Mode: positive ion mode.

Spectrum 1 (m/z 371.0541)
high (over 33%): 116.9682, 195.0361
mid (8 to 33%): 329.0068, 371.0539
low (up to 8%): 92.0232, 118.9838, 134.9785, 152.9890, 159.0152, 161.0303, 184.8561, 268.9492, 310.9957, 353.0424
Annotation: Reads as metal adduct ion. (p = 0.78). Elutes at 971 s.

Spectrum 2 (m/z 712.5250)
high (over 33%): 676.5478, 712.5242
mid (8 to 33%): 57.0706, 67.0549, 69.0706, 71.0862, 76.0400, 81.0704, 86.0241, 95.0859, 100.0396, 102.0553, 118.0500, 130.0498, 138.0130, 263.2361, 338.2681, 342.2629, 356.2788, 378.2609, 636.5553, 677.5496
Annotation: By mass alone: 130.0498 C5H8NO3+, 118.0500 C4H8NO3+, 102.0553 C4H8NO2+, 100.0396 C4H6NO2+, 95.0859 C7H11+, 86.0241 C3H4NO2+, 81.0704 C6H9+, 76.0400 C2H6NO2+, 71.0862 C5H11+, 69.0706 C5H9+, 67.0549 C5H7+. No formula scored well. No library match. Elutes at 971 s.

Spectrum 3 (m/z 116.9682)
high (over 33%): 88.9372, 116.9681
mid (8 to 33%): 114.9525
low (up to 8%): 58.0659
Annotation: Reads as inorganic or metal-containing ion. (p = 0.80). Elutes at 971 s.

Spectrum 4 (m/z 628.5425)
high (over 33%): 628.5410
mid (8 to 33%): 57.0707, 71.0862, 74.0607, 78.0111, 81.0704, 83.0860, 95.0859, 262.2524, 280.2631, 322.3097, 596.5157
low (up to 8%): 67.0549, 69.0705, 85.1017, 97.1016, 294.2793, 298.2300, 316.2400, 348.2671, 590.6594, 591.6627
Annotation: By mass alone: 97.1016 C7H13+, 95.0859 C7H11+, 85.1017 C6H13+, 83.0860 C6H11+, 81.0704 C6H9+, 74.0607 C3H8NO+, 71.0862 C5H11+, 69.0705 C5H9+, 67.0549 C5H7+. No formula scored well. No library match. Elutes at 974 s.

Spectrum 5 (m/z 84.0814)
high (over 33%): 55.0551 [C4H7+ (loss of CH3N)]
mid (8 to 33%): 53.0030, 84.0812 [C5H10N+ (precursor)]
Annotation: Tentative composition C5H10N+. (p = 0.85). Elutes at 975 s.

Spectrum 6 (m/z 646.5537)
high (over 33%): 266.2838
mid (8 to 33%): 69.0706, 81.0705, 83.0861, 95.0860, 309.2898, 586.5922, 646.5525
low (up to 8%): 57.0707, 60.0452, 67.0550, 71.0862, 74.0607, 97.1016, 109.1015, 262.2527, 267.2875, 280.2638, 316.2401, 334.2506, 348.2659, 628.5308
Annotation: Tentative composition C39H77KNO3+. Another ion of the same compound would help confirm this. Elutes at 975 s.

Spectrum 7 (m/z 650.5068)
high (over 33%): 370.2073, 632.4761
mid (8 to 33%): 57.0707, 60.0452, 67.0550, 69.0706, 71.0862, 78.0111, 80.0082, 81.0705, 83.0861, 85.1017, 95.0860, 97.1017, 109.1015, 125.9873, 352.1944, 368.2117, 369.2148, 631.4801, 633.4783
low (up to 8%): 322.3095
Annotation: By mass alone: 109.1015 C8H13+, 97.1017 C7H13+, 95.0860 C7H11+, 85.1017 C6H13+, 83.0861 C6H11+, 81.0705 C6H9+, 71.0862 C5H11+, 69.0706 C5H9+. No formula scored well. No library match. Elutes at 976 s.

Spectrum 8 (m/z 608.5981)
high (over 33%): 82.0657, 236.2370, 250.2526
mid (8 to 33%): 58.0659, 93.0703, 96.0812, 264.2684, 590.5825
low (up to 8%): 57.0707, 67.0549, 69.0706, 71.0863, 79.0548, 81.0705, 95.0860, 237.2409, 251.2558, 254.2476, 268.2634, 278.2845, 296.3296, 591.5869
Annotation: Composition C39H78NO3+; not identified further. Elutes at 977 s.

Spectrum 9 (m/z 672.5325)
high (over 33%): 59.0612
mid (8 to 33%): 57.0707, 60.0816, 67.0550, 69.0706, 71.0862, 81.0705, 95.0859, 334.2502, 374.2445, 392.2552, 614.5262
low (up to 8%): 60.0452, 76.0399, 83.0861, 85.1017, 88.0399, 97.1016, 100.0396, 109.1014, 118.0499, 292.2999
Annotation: By mass alone: 118.0499 C4H8NO3+, 109.1014 C8H13+, 100.0396 C4H6NO2+, 97.1016 C7H13+, 95.0859 C7H11+, 88.0399 C3H6NO2+, 85.1017 C6H13+, 83.0861 C6H11+, 81.0705 C6H9+, 76.0399 C2H6NO2+, 71.0862 C5H11+, 69.0706 C5H9+. No formula scored well. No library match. Elutes at 977 s.

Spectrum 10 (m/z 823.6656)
high (over 33%): 86.0970 [C5H12N+], 146.9817 [C2H5NaO4P+], 640.5999, 764.5920, 823.6664 [C46H93N2NaO6P+ (precursor)]
mid (8 to 33%): 71.0737, 184.0733, 641.6027
low (up to 8%): 67.0549 [C5H7+], 69.0706 [C5H9+], 81.0706 [C6H9+], 83.0861 [C6H11+], 92.0233, 93.0703 [C7H9+], 95.0862 [C7H11+], 116.9684, 264.2679 [C16H35NNa+], 378.3741, 600.6093 [C41H78NO+], 628.5439, 629.5480, 765.5927
Annotation: Composition C46H93N2NaO6P+; not identified further. Likely class: Sphingolipids. (p = 0.98). Elutes at 979 s.

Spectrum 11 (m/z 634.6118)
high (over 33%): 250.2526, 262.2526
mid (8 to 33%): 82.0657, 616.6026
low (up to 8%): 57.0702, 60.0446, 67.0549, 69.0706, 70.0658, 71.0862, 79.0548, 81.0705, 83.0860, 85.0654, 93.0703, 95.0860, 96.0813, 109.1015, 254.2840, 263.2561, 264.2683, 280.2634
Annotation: Composition C41H80NO3+; not identified further. Elutes at 981 s.

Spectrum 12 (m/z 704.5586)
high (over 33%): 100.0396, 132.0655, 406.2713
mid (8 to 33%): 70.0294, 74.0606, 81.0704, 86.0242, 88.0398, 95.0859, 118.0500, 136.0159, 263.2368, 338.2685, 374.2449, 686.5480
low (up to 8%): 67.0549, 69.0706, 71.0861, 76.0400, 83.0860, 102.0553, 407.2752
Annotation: By mass alone: 132.0655 C5H10NO3+, 118.0500 C4H8NO3+, 102.0553 C4H8NO2+, 100.0396 C4H6NO2+, 95.0859 C7H11+, 88.0398 C3H6NO2+, 86.0242 C3H4NO2+, 83.0860 C6H11+, 81.0704 C6H9+, 76.0400 C2H6NO2+, 74.0606 C3H8NO+, 71.0861 C5H11+, 70.0294 C3H4NO+, 69.0706 C5H9+, 67.0549 C5H7+. Formula candidates: C41H74N3O6+ (94% of fragment height). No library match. Elutes at 984 s.

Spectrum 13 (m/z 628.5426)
high (over 33%): 628.5418 [C39H75KNO2+ (precursor)]
mid (8 to 33%): 57.0708 [C4H9+], 71.0862 [C5H11+], 74.0607 [C3H8NO+], 78.0110, 95.0859 [C7H11+], 298.3101, 596.5187 [C38H71KNO+ (loss of CH4O)]
low (up to 8%): 67.0549 [C5H7+], 69.0707 [C5H9+], 81.0705 [C6H9+], 83.0862 [C6H11+], 85.1017 [C6H13+], 97.1017 [C7H13+], 109.1015 [C8H13+], 262.2529 [C18H32N+], 280.2628, 294.2796 [C19H36NO+], 298.2280, 316.2407 [C19H35KN+], 322.3107 [C21H40NO+], 348.2675 [C20H39KNO+]
Annotation: Tentative composition C39H75KNO2+. Another ion of the same compound would help confirm this. (p = 0.75). Elutes at 984 s.

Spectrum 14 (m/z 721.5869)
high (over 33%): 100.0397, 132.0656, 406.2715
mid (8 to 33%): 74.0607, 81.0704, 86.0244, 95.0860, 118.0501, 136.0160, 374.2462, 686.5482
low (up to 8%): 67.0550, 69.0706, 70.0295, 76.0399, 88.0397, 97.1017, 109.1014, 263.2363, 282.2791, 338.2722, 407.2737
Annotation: By mass alone: 132.0656 C5H10NO3+, 118.0501 C4H8NO3+, 109.1014 C8H13+, 100.0397 C4H6NO2+, 97.1017 C7H13+, 95.0860 C7H11+, 88.0397 C3H6NO2+, 86.0244 C3H4NO2+, 81.0704 C6H9+, 76.0399 C2H6NO2+, 74.0607 C3H8NO+. No formula scored well. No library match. Elutes at 985 s.

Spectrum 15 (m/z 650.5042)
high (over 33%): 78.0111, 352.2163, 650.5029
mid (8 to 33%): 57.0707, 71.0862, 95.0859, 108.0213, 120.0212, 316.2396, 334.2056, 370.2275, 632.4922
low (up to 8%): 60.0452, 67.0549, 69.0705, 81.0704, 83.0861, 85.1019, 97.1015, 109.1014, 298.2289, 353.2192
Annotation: By mass alone: 109.1014 C8H13+, 97.1015 C7H13+, 95.0859 C7H11+, 85.1019 C6H13+, 83.0861 C6H11+, 81.0704 C6H9+, 71.0862 C5H11+, 69.0705 C5H9+, 67.0549 C5H7+. No formula scored well. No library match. Elutes at 985 s.

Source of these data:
Organism or sample type: Homo sapiens
Acquired on: Q-Exactive MS
Study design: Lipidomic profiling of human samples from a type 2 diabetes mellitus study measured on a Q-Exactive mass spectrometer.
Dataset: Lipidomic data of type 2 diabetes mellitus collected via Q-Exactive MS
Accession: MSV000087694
